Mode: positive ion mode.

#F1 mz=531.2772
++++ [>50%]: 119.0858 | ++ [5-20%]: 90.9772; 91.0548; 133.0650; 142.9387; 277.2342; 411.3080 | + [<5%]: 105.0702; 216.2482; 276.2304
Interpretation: Small ions: 119.0858 C9H11+, 91.0548 C7H7+. Formula: undetermined. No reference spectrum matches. The spectrum may be mixed. Retention 534 s. Energy setting: 40.

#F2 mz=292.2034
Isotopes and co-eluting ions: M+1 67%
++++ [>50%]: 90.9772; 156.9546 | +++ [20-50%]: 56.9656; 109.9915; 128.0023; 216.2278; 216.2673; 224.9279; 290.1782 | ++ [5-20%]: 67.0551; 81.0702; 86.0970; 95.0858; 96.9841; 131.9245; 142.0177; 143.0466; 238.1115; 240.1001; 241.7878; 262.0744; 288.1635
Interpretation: Small ions: 95.0858 C7H11+, 86.0970 C5H12N+, 81.0702 C6H9+. Formula: undetermined. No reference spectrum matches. Retention 534 s. Energy setting: 40.

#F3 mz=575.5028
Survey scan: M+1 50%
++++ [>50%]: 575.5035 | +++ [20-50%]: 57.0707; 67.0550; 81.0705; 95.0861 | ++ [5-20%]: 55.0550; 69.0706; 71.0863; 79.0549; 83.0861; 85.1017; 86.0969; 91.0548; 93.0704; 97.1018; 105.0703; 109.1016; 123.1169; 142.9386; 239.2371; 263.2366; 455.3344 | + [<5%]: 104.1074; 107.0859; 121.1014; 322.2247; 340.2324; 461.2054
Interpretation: Small ions: 123.1169 C9H15+, 121.1014 C9H13+, 109.1016 C8H13+, 107.0859 C8H11+, 105.0703 C8H9+, 104.1074 C5H14NO+, 97.1018 C7H13+, 95.0861 C7H11+, 93.0704 C7H9+, 91.0548 C7H7+, 86.0969 C5H12N+, 85.1017 C6H13+, 83.0861 C6H11+, 81.0705 C6H9+, 79.0549 C6H7+, 71.0863 C5H11+, 69.0706 C5H9+, 67.0550 C5H7+. Formula: undetermined. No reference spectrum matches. Retention 537 s. Energy setting: 40.

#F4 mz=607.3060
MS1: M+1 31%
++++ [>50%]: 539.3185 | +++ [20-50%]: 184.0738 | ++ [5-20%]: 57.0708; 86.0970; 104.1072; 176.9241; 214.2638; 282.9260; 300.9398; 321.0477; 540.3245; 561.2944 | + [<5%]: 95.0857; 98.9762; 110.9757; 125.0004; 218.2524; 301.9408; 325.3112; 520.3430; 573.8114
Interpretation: Small ions: 104.1072 C5H14NO+, 86.0970 C5H12N+. Formula: undetermined. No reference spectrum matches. Retention 539 s. Energy setting: 40.

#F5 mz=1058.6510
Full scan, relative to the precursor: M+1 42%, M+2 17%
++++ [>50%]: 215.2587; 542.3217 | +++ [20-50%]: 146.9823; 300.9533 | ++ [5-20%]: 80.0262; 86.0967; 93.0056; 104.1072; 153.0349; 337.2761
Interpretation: Small ions: 104.1072 C5H14NO+, 86.0967 C5H12N+. Possible markers: 104.1072 (choline). Formula: undetermined. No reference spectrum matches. Retention 540 s. Energy setting: 40.

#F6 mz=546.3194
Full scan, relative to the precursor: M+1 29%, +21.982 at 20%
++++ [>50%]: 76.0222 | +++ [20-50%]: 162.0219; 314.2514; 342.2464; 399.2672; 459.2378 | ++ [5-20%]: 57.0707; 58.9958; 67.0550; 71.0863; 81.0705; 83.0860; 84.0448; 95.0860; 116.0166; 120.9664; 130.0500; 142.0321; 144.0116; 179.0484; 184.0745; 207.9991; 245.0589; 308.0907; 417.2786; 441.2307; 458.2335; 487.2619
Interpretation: Likely CCCCCCCCCCCCCCCC(=O)NC(CCC(=O)NC(CS)C(=O)NCC(=O)O)C(=O)O or a close isomer (C26H47N3O7S, [M+H]+). Retention 541 s. Energy setting: 40.
Assigned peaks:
458.2335 C21H36N3O6S+ (C5H12O lost)
417.2786 C21H41N2O4S+
342.2464 C19H36NO2S+
314.2514 C18H36NOS+
162.0219 C5H8NO3S+
144.0116 C5H6NO2S+
142.0321 C6H8NOS+
130.0500 C5H8NO3+
116.0166 C4H6NOS+
95.0860 C7H11+
84.0448 C4H6NO+
83.0860 C6H11+
81.0705 C6H9+
76.0222 C2H6NS+
71.0863 C5H11+
67.0550 C5H7+
58.9958 C2H3S+
57.0707 C4H9+
Structure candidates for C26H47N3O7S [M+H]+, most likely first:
CCCCCCCCCCCCCCCC(=O)NC(CCC(=O)NC(CS)C(=O)NCC(=O)O)C(=O)O (0.10)
none of these (0.90)

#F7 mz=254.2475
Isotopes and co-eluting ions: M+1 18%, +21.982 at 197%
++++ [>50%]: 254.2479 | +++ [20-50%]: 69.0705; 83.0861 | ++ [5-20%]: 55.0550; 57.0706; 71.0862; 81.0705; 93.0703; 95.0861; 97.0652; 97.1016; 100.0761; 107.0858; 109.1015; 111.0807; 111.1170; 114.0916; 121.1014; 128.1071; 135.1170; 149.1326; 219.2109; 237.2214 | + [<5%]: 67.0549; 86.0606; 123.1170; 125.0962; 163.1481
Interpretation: C16H32NO+; most likely C16H31NO as [M+H]+. No structure assigned. Likely class: Fatty Acyls. Retention 541 s. Energy setting: 40.
Assigned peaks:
254.2479 precursor
237.2214 C16H29O+ (NH3 lost)
219.2109 C16H27+ (H2O + NH3 lost)
135.1170 C10H15+
128.1071 C7H14NO+
125.0962 C8H13O+
123.1170 C9H15+
121.1014 C9H13+
114.0916 C6H12NO+
111.1170 C8H15+
111.0807 C7H11O+
109.1015 C8H13+
107.0858 C8H11+
100.0761 C5H10NO+
97.1016 C7H13+
97.0652 C6H9O+
95.0861 C7H11+
93.0703 C7H9+
86.0606 C4H8NO+
83.0861 C6H11+
81.0705 C6H9+
71.0862 C5H11+
69.0705 C5H9+
67.0549 C5H7+
57.0706 C4H9+
55.0550 C4H7+

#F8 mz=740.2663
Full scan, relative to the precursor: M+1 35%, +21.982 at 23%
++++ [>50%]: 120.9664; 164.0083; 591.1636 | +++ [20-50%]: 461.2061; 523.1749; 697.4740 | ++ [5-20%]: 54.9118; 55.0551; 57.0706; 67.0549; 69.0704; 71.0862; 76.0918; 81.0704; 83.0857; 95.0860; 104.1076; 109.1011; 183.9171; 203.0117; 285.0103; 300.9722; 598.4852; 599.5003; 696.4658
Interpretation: Small ions: 109.1011 C8H13+, 104.1076 C5H14NO+, 95.0860 C7H11+, 83.0857 C6H11+, 81.0704 C6H9+, 71.0862 C5H11+, 69.0704 C5H9+, 67.0549 C5H7+, 57.0706 C4H9+. Formula: undetermined. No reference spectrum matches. Retention 549 s. Energy setting: 40.

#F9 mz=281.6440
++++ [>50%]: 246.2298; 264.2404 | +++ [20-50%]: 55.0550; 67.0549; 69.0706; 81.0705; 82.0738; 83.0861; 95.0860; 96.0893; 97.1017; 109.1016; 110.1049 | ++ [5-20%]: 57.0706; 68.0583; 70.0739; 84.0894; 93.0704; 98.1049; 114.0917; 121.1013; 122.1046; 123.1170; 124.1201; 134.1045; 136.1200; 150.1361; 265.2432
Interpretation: Small ions: 81.0705 C6H9+, 69.0706 C5H9+, 67.0549 C5H7+, 57.0706 C4H9+. Formula: undetermined. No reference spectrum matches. The spectrum may be mixed. Retention 553 s. Energy setting: 40.

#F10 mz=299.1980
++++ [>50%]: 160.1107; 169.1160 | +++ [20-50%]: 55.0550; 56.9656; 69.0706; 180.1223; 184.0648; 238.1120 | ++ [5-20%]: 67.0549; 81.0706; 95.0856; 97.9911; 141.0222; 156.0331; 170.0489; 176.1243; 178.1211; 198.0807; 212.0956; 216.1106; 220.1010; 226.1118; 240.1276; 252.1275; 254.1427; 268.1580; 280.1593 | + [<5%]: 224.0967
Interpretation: Small ions: 95.0856 C7H11+, 81.0706 C6H9+, 69.0706 C5H9+, 67.0549 C5H7+. Formula: undetermined. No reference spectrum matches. The spectrum may be mixed. Retention 555 s. Energy setting: 40.

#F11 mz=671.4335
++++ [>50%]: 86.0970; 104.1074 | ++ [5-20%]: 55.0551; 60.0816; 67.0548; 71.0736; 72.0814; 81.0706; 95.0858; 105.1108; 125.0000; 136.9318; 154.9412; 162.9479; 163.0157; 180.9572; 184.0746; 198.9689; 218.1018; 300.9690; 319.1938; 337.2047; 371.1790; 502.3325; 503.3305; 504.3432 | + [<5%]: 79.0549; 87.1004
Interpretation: Small ions: 104.1074 C5H14NO+, 95.0858 C7H11+, 86.0970 C5H12N+, 81.0706 C6H9+, 72.0814 C4H10N+, 67.0548 C5H7+. Possible markers: 104.1074 (choline). Formula: undetermined. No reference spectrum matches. Retention 555 s. Energy setting: 40.

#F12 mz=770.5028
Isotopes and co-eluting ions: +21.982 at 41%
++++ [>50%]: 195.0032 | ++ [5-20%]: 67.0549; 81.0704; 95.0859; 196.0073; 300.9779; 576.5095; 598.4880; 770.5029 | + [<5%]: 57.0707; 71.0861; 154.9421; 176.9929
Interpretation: Tentative composition C40H75NaO10P+. Retention 560 s. Energy setting: 40.

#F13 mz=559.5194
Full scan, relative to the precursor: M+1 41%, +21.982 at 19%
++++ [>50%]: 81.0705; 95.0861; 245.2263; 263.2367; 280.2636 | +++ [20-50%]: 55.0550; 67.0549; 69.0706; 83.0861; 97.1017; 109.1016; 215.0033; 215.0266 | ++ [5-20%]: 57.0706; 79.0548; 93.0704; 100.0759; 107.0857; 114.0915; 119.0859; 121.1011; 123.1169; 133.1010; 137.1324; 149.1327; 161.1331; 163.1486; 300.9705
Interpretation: Composition C36H67N2O2+; not identified further. Retention 561 s. Energy setting: 40.
Assigned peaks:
280.2636 C18H34NO+
245.2263 C18H29+
163.1486 C12H19+
161.1331 C12H17+
149.1327 C11H17+
137.1324 C10H17+
133.1010 C10H13+
123.1169 C9H15+
121.1011 C9H13+
119.0859 C9H11+
114.0915 C6H12NO+
109.1016 C8H13+
107.0857 C8H11+
100.0759 C5H10NO+
97.1017 C7H13+
95.0861 C7H11+
93.0704 C7H9+
83.0861 C6H11+
81.0705 C6H9+
79.0548 C6H7+
69.0706 C5H9+
67.0549 C5H7+
57.0706 C4H9+
55.0550 C4H7+

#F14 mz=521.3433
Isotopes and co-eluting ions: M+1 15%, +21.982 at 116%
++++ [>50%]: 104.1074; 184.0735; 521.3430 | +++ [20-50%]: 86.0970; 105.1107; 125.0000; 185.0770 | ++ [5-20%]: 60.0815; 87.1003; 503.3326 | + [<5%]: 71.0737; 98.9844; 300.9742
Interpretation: C26H51NO7P+; most likely C26H50NO7P as [M+H]+. No structure assigned. Likely class: Glycerophospholipids. The selected precursor is its M+1 isotope peak. Retention 564 s. Energy setting: 40.

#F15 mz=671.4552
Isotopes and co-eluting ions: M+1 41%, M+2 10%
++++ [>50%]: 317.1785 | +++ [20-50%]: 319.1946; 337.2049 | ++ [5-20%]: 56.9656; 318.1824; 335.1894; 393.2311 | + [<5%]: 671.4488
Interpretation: Candidate ion formulas, none certain: C37H67O8S+ (88% of fragment height). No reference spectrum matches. Retention 568 s. Energy setting: 40.

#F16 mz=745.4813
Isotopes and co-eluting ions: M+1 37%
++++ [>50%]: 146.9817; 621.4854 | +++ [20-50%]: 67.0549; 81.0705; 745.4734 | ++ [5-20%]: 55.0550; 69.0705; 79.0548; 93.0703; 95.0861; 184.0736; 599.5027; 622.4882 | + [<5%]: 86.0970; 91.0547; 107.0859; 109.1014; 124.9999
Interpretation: Small ions: 95.0861 C7H11+, 93.0703 C7H9+, 81.0705 C6H9+, 79.0548 C6H7+, 69.0705 C5H9+, 67.0549 C5H7+. Formula: undetermined. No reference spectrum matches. Retention 571 s. Energy setting: 40.

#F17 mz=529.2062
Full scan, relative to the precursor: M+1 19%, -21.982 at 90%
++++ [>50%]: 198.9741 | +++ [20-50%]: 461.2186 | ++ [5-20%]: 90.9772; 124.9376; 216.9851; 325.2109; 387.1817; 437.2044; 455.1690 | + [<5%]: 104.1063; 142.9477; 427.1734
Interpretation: Formula: undetermined. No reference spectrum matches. Retention 572 s. Energy setting: 40.

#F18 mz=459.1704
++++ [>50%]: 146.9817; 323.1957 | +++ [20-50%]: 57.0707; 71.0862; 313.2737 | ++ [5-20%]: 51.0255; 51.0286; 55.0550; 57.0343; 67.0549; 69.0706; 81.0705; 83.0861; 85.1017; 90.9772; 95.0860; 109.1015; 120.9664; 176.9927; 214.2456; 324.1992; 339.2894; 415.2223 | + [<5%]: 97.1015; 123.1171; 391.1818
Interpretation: Small ions: 109.1015 C8H13+, 95.0860 C7H11+, 85.1017 C6H13+, 83.0861 C6H11+, 81.0705 C6H9+, 71.0862 C5H11+, 69.0706 C5H9+, 67.0549 C5H7+. Formula: undetermined. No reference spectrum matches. The spectrum may be mixed. Retention 572 s. Energy setting: 40.

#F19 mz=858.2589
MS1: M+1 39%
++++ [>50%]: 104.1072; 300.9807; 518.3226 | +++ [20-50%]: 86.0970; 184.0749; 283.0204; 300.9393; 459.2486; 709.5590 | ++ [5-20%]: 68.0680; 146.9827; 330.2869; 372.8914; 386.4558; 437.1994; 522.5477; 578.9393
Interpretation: Small ions: 104.1072 C5H14NO+, 86.0970 C5H12N+. Possible markers: 104.1072 (choline). Formula: undetermined. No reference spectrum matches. Retention 575 s. Energy setting: 40.

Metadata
Organism or sample type: Triticum aestivum
MS platform: Thermo Q Exactive HF-X Orbitrap
Strain: Zhoumai 22
Extract: 80% methanol
Method: positive polarity, C18
Material: grain
Run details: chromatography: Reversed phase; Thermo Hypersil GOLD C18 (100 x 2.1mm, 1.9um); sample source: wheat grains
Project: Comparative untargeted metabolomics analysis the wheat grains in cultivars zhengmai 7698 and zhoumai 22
